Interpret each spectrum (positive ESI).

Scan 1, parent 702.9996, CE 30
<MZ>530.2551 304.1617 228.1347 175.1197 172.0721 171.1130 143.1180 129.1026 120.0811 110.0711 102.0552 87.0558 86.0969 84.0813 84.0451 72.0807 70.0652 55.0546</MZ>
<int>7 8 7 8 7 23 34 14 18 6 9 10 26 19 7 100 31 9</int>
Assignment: Small ions: 172.0721 C6H10N3O3+, 171.1130 C8H15N2O2+, 143.1180 C7H15N2O+, 129.1026 C6H13N2O+, 120.0811 C8H10N+, 110.0711 C5H8N3+, 102.0552 C4H8NO2+, 87.0558 C3H7N2O+, 86.0969 C5H12N+, 84.0813 C5H10N+, 72.0807 C4H10N+, 70.0652 C4H8N+, 55.0546 C4H7+. Often a marker: 120.0811 (phenylalanine immonium), 86.0969 (leucine or isoleucine immonium), 84.0813 (lysine or pipecolate immonium); isomers are possible. The spectrum may be mixed. It comes off at 462 s.

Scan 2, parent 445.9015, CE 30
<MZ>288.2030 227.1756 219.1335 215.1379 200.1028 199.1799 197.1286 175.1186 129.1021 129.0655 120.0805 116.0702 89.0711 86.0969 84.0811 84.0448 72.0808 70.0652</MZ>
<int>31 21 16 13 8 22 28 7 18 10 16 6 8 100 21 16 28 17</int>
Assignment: Small ions: 129.1021 C6H13N2O+, 129.0655 C5H9N2O2+, 120.0805 C8H10N+, 116.0702 C5H10NO2+, 89.0711 C3H9N2O+, 86.0969 C5H12N+, 84.0811 C5H10N+, 84.0448 C4H6NO+, 72.0808 C4H10N+, 70.0652 C4H8N+. Often a marker: 120.0805 (phenylalanine immonium), 86.0969 (leucine or isoleucine immonium), 84.0811 (lysine or pipecolate immonium); isomers are possible. The spectrum may be mixed. It comes off at 463 s.

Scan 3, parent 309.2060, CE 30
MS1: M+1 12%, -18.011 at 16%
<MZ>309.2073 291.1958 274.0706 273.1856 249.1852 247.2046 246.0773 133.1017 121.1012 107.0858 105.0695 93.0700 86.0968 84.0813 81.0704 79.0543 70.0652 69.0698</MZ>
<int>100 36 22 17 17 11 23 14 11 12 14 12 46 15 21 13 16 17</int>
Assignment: Precursor loses H2O to 291.1958, 2 H2O to 273.1856, C2H4O2 to 249.1852. Small ions: 133.1017 C10H13+, 121.1012 C9H13+, 107.0858 C8H11+, 105.0695 C8H9+, 93.0700 C7H9+, 86.0968 C5H12N+, 84.0813 C5H10N+, 81.0704 C6H9+, 79.0543 C6H7+, 70.0652 C4H8N+, 69.0698 C5H9+. Often a marker: 86.0968 (leucine or isoleucine immonium), 84.0813 (lysine or pipecolate immonium), 70.0652 (proline immonium); isomers are possible. It comes off at 463 s.

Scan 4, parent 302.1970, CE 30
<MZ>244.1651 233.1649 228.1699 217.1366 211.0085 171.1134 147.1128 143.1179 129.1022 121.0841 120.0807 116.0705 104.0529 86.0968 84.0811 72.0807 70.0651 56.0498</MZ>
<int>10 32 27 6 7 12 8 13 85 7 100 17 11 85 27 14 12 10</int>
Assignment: Best ion formula, uncertain: C15H28NO5+. This spectrum alone may not be enough to confirm it. The spectrum may be mixed. It comes off at 463 s.
Peak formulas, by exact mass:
  120.0807: C8H10N+ (C7H18O5 lost)
  116.0705: C5H10NO2+ (C10H18O3 lost)
  86.0968: C5H12N+
  84.0811: C5H10N+
  72.0807: C4H10N+
  70.0651: C4H8N+
  56.0498: C3H6N+

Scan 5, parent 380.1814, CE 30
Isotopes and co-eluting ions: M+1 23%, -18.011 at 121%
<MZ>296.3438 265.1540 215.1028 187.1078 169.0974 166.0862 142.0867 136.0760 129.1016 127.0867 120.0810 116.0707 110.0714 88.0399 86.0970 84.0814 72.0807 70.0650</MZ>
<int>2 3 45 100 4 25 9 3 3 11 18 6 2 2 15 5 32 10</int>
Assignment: [M+H]+ of C18H25N3O6; a weak lead is Asp-Val-Phe, CC(C)C(NC(=O)C(N)CC(=O)O)C(=O)NC(Cc1ccccc1)C(=O)O or something close to it. Likely class: Polypeptides. It comes off at 464 s.
Possible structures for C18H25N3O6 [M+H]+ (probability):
  Asp-Val-Phe, CC(C)C(NC(=O)C(N)CC(=O)O)C(=O)NC(Cc1ccccc1)C(=O)O 67%
  other 33%
Peak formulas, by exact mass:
  215.1028: C9H15N2O4+ (C9H11NO2 lost)
  187.1078: C8H15N2O3+ (C10H11NO3 lost)
  166.0862: C9H12NO2+
  142.0867: C7H12NO2+
  127.0867: C6H11N2O+
  120.0810: C8H10N+
  116.0707: C5H10NO2+
  86.0970: C5H12N+
  84.0814: C5H10N+
  72.0807: C4H10N+
  70.0650: C4H8N+

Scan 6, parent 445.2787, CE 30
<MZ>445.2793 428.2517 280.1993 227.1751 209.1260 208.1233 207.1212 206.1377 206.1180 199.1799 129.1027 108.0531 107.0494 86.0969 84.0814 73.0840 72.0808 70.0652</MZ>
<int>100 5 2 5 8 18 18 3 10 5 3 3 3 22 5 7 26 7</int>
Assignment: Formula candidates: C22H38N4NaO4+, score 0.12. Precursor loses NH3 to 428.2517. Small ions: 129.1027 C6H13N2O+, 107.0494 C7H7O+, 86.0969 C5H12N+, 72.0808 C4H10N+, 70.0652 C4H8N+. Often a marker: 86.0969 (leucine or isoleucine immonium), 70.0652 (proline immonium); isomers are possible. It comes off at 464 s.

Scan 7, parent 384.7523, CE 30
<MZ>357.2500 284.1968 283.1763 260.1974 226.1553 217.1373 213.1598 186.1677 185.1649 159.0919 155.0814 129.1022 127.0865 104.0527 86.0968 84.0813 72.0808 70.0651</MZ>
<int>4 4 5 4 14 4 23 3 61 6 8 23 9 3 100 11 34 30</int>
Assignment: Small ions: 159.0919 C10H11N2+, 155.0814 C7H11N2O2+, 129.1022 C6H13N2O+, 127.0865 C6H11N2O+, 86.0968 C5H12N+, 84.0813 C5H10N+, 72.0808 C4H10N+, 70.0651 C4H8N+. Often a marker: 86.0968 (leucine or isoleucine immonium), 70.0651 (proline immonium); isomers are possible. It comes off at 465 s.

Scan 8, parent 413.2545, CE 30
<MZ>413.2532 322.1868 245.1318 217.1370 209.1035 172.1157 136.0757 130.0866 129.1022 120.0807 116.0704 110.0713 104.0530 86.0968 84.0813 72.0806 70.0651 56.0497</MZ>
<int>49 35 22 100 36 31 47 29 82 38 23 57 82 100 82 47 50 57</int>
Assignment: Small ions: 136.0757 C8H10NO+, 130.0866 C6H12NO2+, 129.1022 C6H13N2O+, 120.0807 C8H10N+, 116.0704 C5H10NO2+, 110.0713 C5H8N3+, 86.0968 C5H12N+, 84.0813 C5H10N+, 72.0806 C4H10N+, 70.0651 C4H8N+, 56.0497 C3H6N+. Often a marker: 136.0757 (tyrosine immonium), 120.0807 (phenylalanine immonium), 110.0713 (histidine immonium); isomers are possible. It comes off at 465 s.

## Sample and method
Acquired on: Thermo Q Exactive Orbitrap
Run type: pooled QC
Sample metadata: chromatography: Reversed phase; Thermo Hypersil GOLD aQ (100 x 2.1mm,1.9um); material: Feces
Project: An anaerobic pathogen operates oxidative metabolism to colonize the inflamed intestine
